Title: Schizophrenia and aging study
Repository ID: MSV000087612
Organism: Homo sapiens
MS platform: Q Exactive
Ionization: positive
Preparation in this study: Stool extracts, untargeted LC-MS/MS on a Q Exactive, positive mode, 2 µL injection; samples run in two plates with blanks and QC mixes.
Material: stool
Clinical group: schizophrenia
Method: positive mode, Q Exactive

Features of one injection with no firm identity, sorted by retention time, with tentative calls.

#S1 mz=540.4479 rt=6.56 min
89.060	100
133.086	84
327.201	48	C14H31O8+
177.112	19
328.204	8
200.952	6
134.089	5
283.175	4	C12H27O7+
64.978	4
87.044	4
221.138	4
90.063	4
ID: Tentatively CCCCCCCCCCCCCCOCCOCCOCCOCCOCCOCCOCCO or a related isomer (C28H58O8, [M+NH4]+). Class: Organooxygen compounds.
Ranked candidates for C28H58O8 [M+NH4]+: CCCCCCCCCCCCCCOCCOCCOCCOCCOCCOCCOCCO, p=59%; something else, p=41%

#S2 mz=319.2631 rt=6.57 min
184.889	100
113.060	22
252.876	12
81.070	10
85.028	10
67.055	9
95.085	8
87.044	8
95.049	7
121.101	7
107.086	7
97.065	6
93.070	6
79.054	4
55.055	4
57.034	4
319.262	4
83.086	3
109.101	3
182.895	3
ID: Ion formula probably C21H35O2+. Some main peaks are unassigned, so the spectrum may be mixed.

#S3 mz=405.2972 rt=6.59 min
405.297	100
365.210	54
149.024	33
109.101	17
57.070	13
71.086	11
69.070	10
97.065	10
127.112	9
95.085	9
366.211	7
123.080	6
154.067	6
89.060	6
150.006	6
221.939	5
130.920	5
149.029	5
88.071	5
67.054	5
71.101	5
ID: Composition C23H42NaO4+; not identified further. This ion alone may not settle the call.
